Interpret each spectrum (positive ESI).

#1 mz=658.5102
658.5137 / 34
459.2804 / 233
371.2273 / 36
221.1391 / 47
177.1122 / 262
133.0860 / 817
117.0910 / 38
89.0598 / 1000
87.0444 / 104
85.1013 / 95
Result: C33H72NO11+; most likely C33H68O11 as [M+NH4]+. No structure assigned. Likely class: Organooxygen compounds. RT 6.0 min.
Possible structures for C33H68O11 [M+NH4]+ (probability): C13-Alcohol-10-ethoxylate, CCCCCCCCCCCCCOCCOCCOCCOCCOCCOCCOCCOCCOCCOCCO, p=0.23; CCCCCCCCCCCC(C)OCCOCCOCCOCCOCCOCCOCCOCCOCCOCCO, p=0.20; CC(C)CCCCCCCCCCOCCOCCOCCOCCOCCOCCOCCOCCOCCOCCO, p=0.05; not listed, p=0.52
Fragment ions: m/z 658.5137 C33H72NO11+ precursor; m/z 459.2804 C20H43O11+; m/z 221.1391 C10H21O5+; m/z 177.1122 C8H17O4+; m/z 133.0860 C6H13O3+; m/z 89.0598 C4H9O2+; m/z 87.0444 C4H7O2+; m/z 85.1013 C6H13+

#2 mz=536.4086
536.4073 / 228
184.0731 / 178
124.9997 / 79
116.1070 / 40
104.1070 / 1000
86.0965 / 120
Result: Probably LPC O-20:1, C28H58NO6P, as [M+H]+. RT 6.2 min.
Fragment ions: m/z 536.4073 C28H59NO6P+ precursor; m/z 184.0731 C5H15NO4P+; m/z 124.9997 C2H6O4P+; m/z 104.1070 C5H14NO+; m/z 86.0965 C5H12N+

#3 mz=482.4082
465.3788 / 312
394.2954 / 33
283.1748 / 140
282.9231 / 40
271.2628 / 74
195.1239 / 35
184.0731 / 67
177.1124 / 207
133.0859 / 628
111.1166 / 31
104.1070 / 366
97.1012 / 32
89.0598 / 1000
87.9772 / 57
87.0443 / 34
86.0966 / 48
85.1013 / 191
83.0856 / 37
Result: Best ion formula, uncertain: C25H56NO7+. A better scan would help confirm this. RT 6.3 min.
Fragment ions: m/z 465.3788 C25H53O7+; m/z 283.1748 C12H27O7+; m/z 85.1013 C6H13+

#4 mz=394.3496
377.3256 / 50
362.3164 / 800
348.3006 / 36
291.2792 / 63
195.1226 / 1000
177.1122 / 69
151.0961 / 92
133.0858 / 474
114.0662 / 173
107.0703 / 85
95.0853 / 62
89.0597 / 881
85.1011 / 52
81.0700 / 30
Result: Low-mass fragments fit 107.0703 C4H11O3+, 95.0853 C7H11+, 89.0597 C4H9O2+, 85.1011 C6H13+. Possible markers: 89.0597 (polyethylene glycol unit). No confident formula. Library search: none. RT 6.2 min.

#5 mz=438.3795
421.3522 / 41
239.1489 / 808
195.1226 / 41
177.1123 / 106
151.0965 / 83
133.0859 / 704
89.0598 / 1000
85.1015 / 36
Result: C23H52NO6+; most likely C23H48O6 as [M+NH4]+. No structure assigned. Likely class: Organooxygen compounds. RT 6.2 min.
Possible structures for C23H48O6 [M+NH4]+ (probability): 2-[2-[2-[2-(2-tridecoxyethoxy)ethoxy]ethoxy]ethoxy]ethanol, CCCCCCCCCCCCCOCCOCCOCCOCCOCCO, p=0.20; CCCCCCCCCCCC(C)OCCOCCOCCOCCOCCO (in silico), p=0.11; not listed, p=0.69
Fragment ions: m/z 421.3522 C23H49O6+; m/z 239.1489 C10H23O6+; m/z 195.1226 C8H19O5+; m/z 151.0965 C6H15O4+

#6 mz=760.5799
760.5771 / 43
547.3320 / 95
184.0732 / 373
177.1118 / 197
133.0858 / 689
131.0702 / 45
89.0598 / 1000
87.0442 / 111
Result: Low-mass fragments fit 89.0598 C4H9O2+, 87.0442 C4H7O2+. Possible markers: 89.0598 (polyethylene glycol unit). No confident formula. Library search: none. RT 6.4 min.

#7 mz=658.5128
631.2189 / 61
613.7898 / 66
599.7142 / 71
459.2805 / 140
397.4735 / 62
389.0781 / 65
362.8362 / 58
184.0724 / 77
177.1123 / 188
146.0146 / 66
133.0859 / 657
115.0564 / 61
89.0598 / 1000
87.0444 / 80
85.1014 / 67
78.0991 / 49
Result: C33H72NO11+; most likely C33H68O11 as [M+NH4]+. No structure assigned. Likely class: Organooxygen compounds. RT 6.1 min.
Possible structures for C33H68O11 [M+NH4]+ (probability): C13-Alcohol-10-ethoxylate, CCCCCCCCCCCCCOCCOCCOCCOCCOCCOCCOCCOCCOCCOCCO, p=0.23; CCCCCCCCCCCC(C)OCCOCCOCCOCCOCCOCCOCCOCCOCCOCCO, p=0.20; CC(C)CCCCCCCCCCOCCOCCOCCOCCOCCOCCOCCOCCOCCOCCO, p=0.05; not listed, p=0.52
Fragment ions: m/z 459.2805 C20H43O11+; m/z 177.1123 C8H17O4+; m/z 133.0859 C6H13O3+; m/z 89.0598 C4H9O2+; m/z 87.0444 C4H7O2+; m/z 85.1014 C6H13+

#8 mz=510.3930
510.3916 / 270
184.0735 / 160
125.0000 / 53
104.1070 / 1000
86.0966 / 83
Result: Probably LPC O-18:0, C26H56NO6P, as [M+H]+. RT 6.1 min.
Fragment ions: m/z 510.3916 C26H57NO6P+ precursor; m/z 184.0735 C5H15NO4P+; m/z 125.0000 C2H6O4P+; m/z 104.1070 C5H14NO+; m/z 86.0966 C5H12N+

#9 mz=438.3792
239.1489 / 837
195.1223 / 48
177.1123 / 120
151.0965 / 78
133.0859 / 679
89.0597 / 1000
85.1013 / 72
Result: C23H52NO6+; most likely C23H48O6 as [M+NH4]+. No structure assigned. Likely class: Organooxygen compounds. RT 6.2 min.
Possible structures for C23H48O6 [M+NH4]+ (probability): 2-[2-[2-[2-(2-tridecoxyethoxy)ethoxy]ethoxy]ethoxy]ethanol, CCCCCCCCCCCCCOCCOCCOCCOCCOCCO, p=0.20; CCCCCCCCCCCC(C)OCCOCCOCCOCCOCCO (in silico), p=0.11; not listed, p=0.69
Fragment ions: m/z 239.1489 C10H23O6+; m/z 195.1223 C8H19O5+; m/z 151.0965 C6H15O4+; m/z 85.1013 C6H13+

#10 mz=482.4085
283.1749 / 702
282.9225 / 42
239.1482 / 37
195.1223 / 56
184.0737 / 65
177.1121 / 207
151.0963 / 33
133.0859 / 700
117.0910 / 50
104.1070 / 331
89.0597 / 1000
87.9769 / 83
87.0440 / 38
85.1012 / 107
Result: Best ion formula, uncertain: C25H56NO7+. Likely class: Organooxygen compounds. A better scan would help confirm this. RT 6.2 min.
Fragment ions: m/z 283.1749 C12H27O7+; m/z 195.1223 C8H19O5+; m/z 117.0910 C6H13O2+; m/z 85.1012 C6H13+

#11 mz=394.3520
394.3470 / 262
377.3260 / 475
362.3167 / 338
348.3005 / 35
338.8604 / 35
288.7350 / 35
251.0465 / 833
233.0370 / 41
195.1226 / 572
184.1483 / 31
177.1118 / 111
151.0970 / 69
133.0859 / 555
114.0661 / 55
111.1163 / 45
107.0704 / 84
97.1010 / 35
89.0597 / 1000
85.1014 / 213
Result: C21H48NO5+; most likely C21H44O5 as [M+NH4]+. No structure assigned. Likely class: Organooxygen compounds. A better scan would help confirm this. RT 6.4 min.
Possible structures for C21H44O5 [M+NH4]+ (probability): 2-[2-[2-(2-tridecoxyethoxy)ethoxy]ethoxy]ethanol, CCCCCCCCCCCCCOCCOCCOCCOCCO, p=0.12; 2-[2-[2-(2-tridecan-7-yloxyethoxy)ethoxy]ethoxy]ethanol, CCCCCCC(CCCCCC)OCCOCCOCCOCCO, p=0.06; CCCCCCCCCCCC(C)OCCOCCOCCOCCO (in silico), p=0.04; not listed, p=0.78
Fragment ions: m/z 377.3260 C21H45O5+; m/z 195.1226 C8H19O5+; m/z 151.0970 C6H15O4+; m/z 111.1163 C8H15+; m/z 107.0704 C4H11O3+; m/z 85.1014 C6H13+

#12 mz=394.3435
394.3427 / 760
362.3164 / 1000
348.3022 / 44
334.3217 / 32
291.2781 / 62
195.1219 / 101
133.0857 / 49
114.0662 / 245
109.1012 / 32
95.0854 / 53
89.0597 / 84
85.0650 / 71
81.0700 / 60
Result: Losses from the precursor: CH4O to 362.3164. Low-mass fragments fit 95.0854 C7H11+, 89.0597 C4H9O2+, 85.0650 C5H9O+, 81.0700 C6H9+. Candidate ion formulas, none certain: C23H44N3O2+, score 0.25. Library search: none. RT 6.2 min.

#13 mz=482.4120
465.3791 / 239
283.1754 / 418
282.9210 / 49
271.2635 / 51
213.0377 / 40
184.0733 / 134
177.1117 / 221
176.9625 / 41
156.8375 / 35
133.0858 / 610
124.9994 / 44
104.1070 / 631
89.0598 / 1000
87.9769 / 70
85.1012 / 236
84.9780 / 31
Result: Low-mass fragments fit 104.1070 C5H14NO+, 89.0598 C4H9O2+, 85.1012 C6H13+. Possible markers: 104.1070 (choline), 89.0598 (polyethylene glycol unit). No confident formula. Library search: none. RT 6.0 min.

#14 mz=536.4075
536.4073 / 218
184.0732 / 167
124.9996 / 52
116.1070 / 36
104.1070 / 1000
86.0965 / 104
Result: Probably LPC O-20:1, C28H58NO6P, as [M+H]+. RT 6.0 min.
Fragment ions: m/z 536.4073 C28H59NO6P+ precursor; m/z 184.0732 C5H15NO4P+; m/z 124.9996 C2H6O4P+; m/z 104.1070 C5H14NO+; m/z 86.0965 C5H12N+

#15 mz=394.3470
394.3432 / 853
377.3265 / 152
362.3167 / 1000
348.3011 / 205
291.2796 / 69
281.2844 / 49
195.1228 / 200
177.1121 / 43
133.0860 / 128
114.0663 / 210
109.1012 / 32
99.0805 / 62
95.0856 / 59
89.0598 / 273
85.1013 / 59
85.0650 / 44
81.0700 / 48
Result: Low-mass fragments fit 95.0856 C7H11+, 89.0598 C4H9O2+, 85.1013 C6H13+. Possible markers: 89.0598 (polyethylene glycol unit). No confident formula. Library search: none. RT 6.0 min.

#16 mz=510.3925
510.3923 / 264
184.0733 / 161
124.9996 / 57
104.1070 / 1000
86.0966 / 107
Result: Probably LPC O-18:0, C26H56NO6P, as [M+H]+. RT 6.0 min.
Fragment ions: m/z 510.3923 C26H57NO6P+ precursor; m/z 184.0733 C5H15NO4P+; m/z 124.9996 C2H6O4P+; m/z 104.1070 C5H14NO+; m/z 86.0966 C5H12N+

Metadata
Organism: Tunicata
Instrument: Q Exactive
Preparation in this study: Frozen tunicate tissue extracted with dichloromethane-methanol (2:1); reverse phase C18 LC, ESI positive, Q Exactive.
Sample metadata: method: C18 reverse phase, ESI positive, Q Exactive; extract: dichloromethane-methanol (2:1); strain: Didemnum sp - Black and cream patch; material: tunicate tissue
Title: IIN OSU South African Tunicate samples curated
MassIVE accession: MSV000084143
